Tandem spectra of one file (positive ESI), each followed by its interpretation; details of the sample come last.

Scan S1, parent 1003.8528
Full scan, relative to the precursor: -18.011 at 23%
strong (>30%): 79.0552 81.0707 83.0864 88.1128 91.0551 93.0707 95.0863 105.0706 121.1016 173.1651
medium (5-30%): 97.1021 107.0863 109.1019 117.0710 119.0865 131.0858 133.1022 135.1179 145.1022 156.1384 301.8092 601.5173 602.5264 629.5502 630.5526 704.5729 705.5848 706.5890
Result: The ion is C65H112NO6+. Likely class: Glycerolipids. What was isolated is the M+1 isotope of that ion. It comes off at 636 s. Energy setting: 40.

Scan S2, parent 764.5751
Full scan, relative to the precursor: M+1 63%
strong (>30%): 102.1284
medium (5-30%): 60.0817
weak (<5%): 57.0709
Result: Small ions: 102.1284 C6H16N+, 60.0817 C3H10N+. No formula scored well. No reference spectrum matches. It comes off at 644 s. Energy setting: 40.

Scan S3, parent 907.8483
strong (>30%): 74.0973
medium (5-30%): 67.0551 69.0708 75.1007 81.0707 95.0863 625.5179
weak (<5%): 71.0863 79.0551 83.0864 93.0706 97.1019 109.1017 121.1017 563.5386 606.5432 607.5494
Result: Small ions: 95.0863 C7H11+, 81.0707 C6H9+, 74.0973 C4H12N+, 69.0708 C5H9+, 67.0551 C5H7+. No formula scored well. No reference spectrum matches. The spectrum may be mixed. It comes off at 656 s. Energy setting: 40.

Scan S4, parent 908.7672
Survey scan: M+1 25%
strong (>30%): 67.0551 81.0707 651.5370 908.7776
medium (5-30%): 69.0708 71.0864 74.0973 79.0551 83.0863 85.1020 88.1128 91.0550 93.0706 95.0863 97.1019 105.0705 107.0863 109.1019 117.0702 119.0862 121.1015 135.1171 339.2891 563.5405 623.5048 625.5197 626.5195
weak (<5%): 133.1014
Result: Small ions: 121.1015 C9H13+, 119.0862 C9H11+, 117.0702 C9H9+, 109.1019 C8H13+, 107.0863 C8H11+, 105.0705 C8H9+, 97.1019 C7H13+, 95.0863 C7H11+, 93.0706 C7H9+, 91.0550 C7H7+, 88.1128 C5H14N+, 85.1020 C6H13+, 83.0863 C6H11+, 81.0707 C6H9+, 79.0551 C6H7+, 74.0973 C4H12N+, 71.0864 C5H11+, 69.0708 C5H9+, 67.0551 C5H7+. Commonly read as 91.0550 (benzyl or tropylium), though other structures fit. No formula scored well. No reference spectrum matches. It comes off at 661 s. Energy setting: 40.

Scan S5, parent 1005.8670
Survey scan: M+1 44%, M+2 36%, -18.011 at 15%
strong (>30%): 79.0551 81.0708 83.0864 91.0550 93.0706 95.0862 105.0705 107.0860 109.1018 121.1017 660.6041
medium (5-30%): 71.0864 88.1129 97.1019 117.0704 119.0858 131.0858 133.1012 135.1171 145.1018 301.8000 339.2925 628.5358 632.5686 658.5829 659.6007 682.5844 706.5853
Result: Ion formula probably C65H114NO6+. What was isolated is the M+1 isotope of that ion. It comes off at 663 s. Energy setting: 40.

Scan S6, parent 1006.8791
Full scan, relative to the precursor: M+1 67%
strong (>30%): 79.0551 [C6H7+] 81.0707 [C6H9+] 83.0864 [C6H11+] 91.0550 [C7H7+] 93.0706 [C7H9+] 95.0862 [C7H11+] 121.1016 [C9H13+] 603.5359 707.5985
medium (5-30%): 88.1129 97.1019 [C7H13+] 105.0705 [C8H9+] 107.0861 [C8H11+] 109.1017 [C8H13+] 117.0704 [C9H9+] 119.0861 [C9H11+] 131.0859 [C10H11+] 133.1017 [C10H13+] 135.1172 [C10H15+] 145.1015 [C11H13+] 265.2531 339.2897 369.3166 [C26H41O+] 575.5051 601.5202 681.5843 [C45H77O4+] 709.6139 735.6325 [C49H83O4+]
Result: The ion is C65H116NO6+. Likely class: Glycerolipids. It comes off at 671 s. Energy setting: 40.

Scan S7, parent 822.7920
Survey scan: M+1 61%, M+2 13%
strong (>30%): 57.0708 [C4H9+] 69.0708 [C5H9+] 71.0865 [C5H11+] 85.1020 [C6H13+] 549.5281 [C36H69O3+]
medium (5-30%): 57.0345 [C3H5O+] 67.0552 [C5H7+] 81.0708 [C6H9+] 83.0864 [C6H11+] 93.0711 [C7H9+] 95.0862 [C7H11+] 97.1019 [C7H13+] 109.1023 [C8H13+] 523.5157 535.5093 537.5318 551.5438 [C36H71O3+] 563.5417 [C37H71O3+] 577.5472
weak (<5%): 61.0564 79.0553 [C6H7+] 99.1179 111.1176 [C8H15+] 121.1018 [C9H13+] 123.1177 135.1179 239.2384 301.7946
Result: Ion formula probably C52H104NO5+. It comes off at 675 s. Energy setting: 40.

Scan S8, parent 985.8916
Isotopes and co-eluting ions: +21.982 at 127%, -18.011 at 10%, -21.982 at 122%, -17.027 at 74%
strong (>30%): 69.0707 [C5H9+] 79.0551 [C6H7+] 81.0707 [C6H9+] 83.0864 [C6H11+] 93.0705 [C7H9+] 95.0863 [C7H11+] 96.0898 102.1285 [C6H16N+] 109.1020 [C8H13+] 121.1018 [C9H13+] 685.6046 [C44H79NO4+•] 686.6104 [C44H80NO4+]
medium (5-30%): 82.0741 88.1127 [C5H14N+] 91.0553 [C7H7+] 94.0744 97.1017 [C7H13+] 107.0864 [C8H11+] 135.1173 [C10H15+] 577.5123 [C36H67NO4+•] 603.5316 604.5341 [C38H70NO4+] 605.5406 [C38H71NO4+•] 606.5484 [C38H72NO4+] 684.6030 687.6168 713.6360 [C46H83NO4+•] 714.6379
Result: Ion formula probably C62H117N2O6+. This ion alone may not settle the call. It comes off at 684 s. Energy setting: 40.

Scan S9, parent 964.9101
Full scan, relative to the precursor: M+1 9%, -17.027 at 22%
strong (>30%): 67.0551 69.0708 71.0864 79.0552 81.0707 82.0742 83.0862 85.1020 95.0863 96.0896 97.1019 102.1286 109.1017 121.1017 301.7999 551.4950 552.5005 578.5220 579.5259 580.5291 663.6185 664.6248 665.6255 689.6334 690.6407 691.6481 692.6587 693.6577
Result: Ion formula probably C61H120NO6+. What was isolated is the M+2 isotope of that ion. It comes off at 716 s. Energy setting: 40.

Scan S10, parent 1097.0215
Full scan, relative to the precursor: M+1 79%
strong (>30%): 102.1285
medium (5-30%): 85.1021 [C6H13+]
Result: Ion formula probably C71H134NO6+. It comes off at 717 s. Energy setting: 40.

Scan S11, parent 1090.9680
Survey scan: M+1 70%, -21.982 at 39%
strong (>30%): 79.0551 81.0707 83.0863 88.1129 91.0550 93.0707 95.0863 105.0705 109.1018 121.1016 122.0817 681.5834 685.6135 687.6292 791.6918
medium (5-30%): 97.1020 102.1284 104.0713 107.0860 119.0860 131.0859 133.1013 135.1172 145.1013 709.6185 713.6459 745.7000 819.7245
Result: Ion formula probably C71H126NO6+. What was isolated is the M+2 isotope of that ion. It comes off at 719 s. Energy setting: 40.

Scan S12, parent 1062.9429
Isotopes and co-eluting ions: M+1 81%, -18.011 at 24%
strong (>30%): 717.6774
medium (5-30%): 79.0551 [C6H7+] 81.0708 [C6H9+] 83.0863 [C6H11+] 85.1020 [C6H13+] 91.0550 [C7H7+] 93.0707 [C7H9+] 95.0863 [C7H11+] 97.1020 [C7H13+] 105.0706 [C8H9+] 107.0861 [C8H11+] 109.1017 [C8H13+] 117.0704 [C9H9+] 119.0860 [C9H11+] 121.1017 [C9H13+] 129.0701 [C10H9+] 131.0859 [C10H11+] 135.1173 [C10H15+] 145.1013 [C11H13+] 293.2267 311.2368 649.5207 763.6617
weak (<5%): 133.1018 [C10H13+] 141.0706 143.0861 157.1015 [C12H13+] 453.4355
Result: The ion is C69H124NO6+. Likely class: Glycerolipids. It comes off at 720 s. Energy setting: 40.

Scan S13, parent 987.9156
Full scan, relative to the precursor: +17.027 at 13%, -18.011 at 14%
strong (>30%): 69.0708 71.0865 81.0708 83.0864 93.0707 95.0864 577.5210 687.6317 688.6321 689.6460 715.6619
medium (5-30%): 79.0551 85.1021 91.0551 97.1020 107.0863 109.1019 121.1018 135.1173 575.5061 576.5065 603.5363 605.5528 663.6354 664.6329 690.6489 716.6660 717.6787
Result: The ion is C63H120NO6+. Likely class: Glycerolipids. What was isolated is the M+1 isotope of that ion. It comes off at 723 s. Energy setting: 40.

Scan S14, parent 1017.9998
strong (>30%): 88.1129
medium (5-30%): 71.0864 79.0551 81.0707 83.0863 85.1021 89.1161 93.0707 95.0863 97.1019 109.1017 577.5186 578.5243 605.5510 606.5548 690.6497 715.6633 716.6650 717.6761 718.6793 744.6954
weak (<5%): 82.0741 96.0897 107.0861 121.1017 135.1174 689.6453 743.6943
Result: Small ions: 109.1017 C8H13+, 97.1019 C7H13+, 95.0863 C7H11+, 93.0707 C7H9+, 88.1129 C5H14N+, 85.1021 C6H13+, 83.0863 C6H11+, 81.0707 C6H9+, 79.0551 C6H7+, 71.0864 C5H11+. No formula scored well. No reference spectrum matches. The spectrum may be mixed. It comes off at 727 s. Energy setting: 40.

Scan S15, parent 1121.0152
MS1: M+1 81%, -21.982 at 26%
strong (>30%): 79.0551 [C6H7+] 81.0707 [C6H9+] 88.1129 [C5H14N+] 93.0706 [C7H9+] 95.0863 [C7H11+] 122.0817 [C4H12NO3+] 709.6146 [C45H82NaO4+] 715.6608 [C45H88NaO4+] 821.7397 [C53H98NaO4+]
medium (5-30%): 83.0864 [C6H11+] 91.0550 [C7H7+] 97.1018 [C7H13+] 102.1284 [C6H16N+] 105.0705 [C8H9+] 107.0860 [C8H11+] 109.1017 [C8H13+] 119.0859 [C9H11+] 121.1018 [C9H13+] 131.0860 [C10H11+] 133.1017 [C10H13+] 135.1171 [C10H15+] 371.3319 [C24H44NaO+] 681.5853 [C43H78NaO4+] 689.6439 707.5969 717.6737 743.6934 [C47H92NaO4+] 1103.9965 [C71H132NaO6+]
Result: Ion formula probably C71H135NNaO6+. This ion alone may not settle the call. It comes off at 731 s. Energy setting: 40.

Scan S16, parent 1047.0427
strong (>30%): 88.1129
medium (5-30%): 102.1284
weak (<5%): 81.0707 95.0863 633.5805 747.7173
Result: Small ions: 102.1284 C6H16N+, 88.1129 C5H14N+. No formula scored well. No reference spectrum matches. It comes off at 735 s. Energy setting: 40.

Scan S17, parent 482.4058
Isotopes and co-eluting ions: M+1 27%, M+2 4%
strong (>30%): 89.0605 133.0865 283.1757
medium (5-30%): 71.0865 [C5H11+] 88.1130 102.1286 113.0607 [C6H9O2+] 175.9691 177.1133 227.2010 245.9501 301.8102 475.8630
Result: The ion is C25H56NO7+. Likely class: Organooxygen compounds. It comes off at 754 s. Energy setting: 40.

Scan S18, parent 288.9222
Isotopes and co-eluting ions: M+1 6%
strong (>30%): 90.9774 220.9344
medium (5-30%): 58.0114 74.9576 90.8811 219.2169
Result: Reads as inorganic or metal-containing ion. It comes off at 811 s. Energy setting: 40.

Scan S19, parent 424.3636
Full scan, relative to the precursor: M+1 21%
strong (>30%): 88.1129
medium (5-30%): 185.2295 239.1504 [C10H23O6+] 300.2454 301.8017 309.7446
Result: Ion formula probably C22H50NO6+. Likely class: Organooxygen compounds. A better scan would help confirm this. It comes off at 873 s. Energy setting: 40.

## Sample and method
Species: Homo sapiens
Acquired on: Thermo Q Exactive HF hybrid Orbitrap
This injection: material: A549 cells; treatment: mock infection (DMEM only); strain: A549; time: 4 days
Dataset: Evolutionary genomics identifies host-directed therapeutics to treat intracellular bacterial infections
